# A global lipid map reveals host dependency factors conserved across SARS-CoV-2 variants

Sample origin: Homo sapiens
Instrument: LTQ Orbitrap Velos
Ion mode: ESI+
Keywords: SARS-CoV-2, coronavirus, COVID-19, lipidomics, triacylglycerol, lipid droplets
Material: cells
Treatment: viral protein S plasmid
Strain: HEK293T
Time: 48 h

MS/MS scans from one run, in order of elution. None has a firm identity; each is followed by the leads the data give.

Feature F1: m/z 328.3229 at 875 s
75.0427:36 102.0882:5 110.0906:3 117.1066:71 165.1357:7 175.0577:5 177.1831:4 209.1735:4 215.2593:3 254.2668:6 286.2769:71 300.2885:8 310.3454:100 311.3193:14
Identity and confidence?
Composition C20H42NO2+; not identified further. Some main peaks are unassigned, so the spectrum may be mixed.

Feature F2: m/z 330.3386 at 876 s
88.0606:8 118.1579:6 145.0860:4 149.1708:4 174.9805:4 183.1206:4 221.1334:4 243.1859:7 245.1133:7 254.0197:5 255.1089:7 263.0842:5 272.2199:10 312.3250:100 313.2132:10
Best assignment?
Tentative composition C20H44NO2+.

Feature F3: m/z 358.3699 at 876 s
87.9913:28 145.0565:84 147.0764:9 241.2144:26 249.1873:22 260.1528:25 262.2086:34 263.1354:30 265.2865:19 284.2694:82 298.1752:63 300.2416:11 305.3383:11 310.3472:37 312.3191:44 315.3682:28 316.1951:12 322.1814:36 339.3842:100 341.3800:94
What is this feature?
Composition C22H48NO2+; not identified further.

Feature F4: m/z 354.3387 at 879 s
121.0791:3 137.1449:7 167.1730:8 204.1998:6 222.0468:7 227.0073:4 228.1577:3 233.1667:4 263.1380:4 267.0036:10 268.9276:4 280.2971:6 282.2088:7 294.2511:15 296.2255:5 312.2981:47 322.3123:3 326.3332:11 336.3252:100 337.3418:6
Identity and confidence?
Tentative composition C22H44NO2+. This scan alone may not settle the call.

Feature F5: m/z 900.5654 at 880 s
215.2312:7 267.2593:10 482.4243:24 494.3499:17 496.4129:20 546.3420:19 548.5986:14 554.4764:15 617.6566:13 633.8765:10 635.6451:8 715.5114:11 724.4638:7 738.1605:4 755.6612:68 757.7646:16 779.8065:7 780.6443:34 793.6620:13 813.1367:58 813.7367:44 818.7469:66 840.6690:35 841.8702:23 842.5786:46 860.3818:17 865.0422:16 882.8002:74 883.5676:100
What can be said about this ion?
Tentative composition C47H83NO13P+. This scan alone may not settle the call. Some main peaks are unassigned, so the spectrum may be mixed.

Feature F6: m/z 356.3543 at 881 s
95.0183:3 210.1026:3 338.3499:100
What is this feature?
Tentative composition C22H46NO2+. Some main peaks are unassigned, so the spectrum may be mixed.

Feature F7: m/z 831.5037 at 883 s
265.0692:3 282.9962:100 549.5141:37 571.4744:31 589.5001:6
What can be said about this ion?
Tentative composition C41H77NaO13P+. This scan alone may not settle the call.

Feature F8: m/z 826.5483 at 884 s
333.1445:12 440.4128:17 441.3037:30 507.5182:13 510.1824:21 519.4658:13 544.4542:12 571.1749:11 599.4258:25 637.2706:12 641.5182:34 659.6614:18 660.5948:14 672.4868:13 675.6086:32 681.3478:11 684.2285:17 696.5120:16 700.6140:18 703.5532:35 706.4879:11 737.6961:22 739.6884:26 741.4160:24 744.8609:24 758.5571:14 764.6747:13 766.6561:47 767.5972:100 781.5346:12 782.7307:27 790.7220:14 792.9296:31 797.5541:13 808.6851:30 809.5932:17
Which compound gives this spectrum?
Tentative composition C41H81NO13P+. Another ion of the same compound would help confirm this. Some main peaks are unassigned, so the spectrum may be mixed.
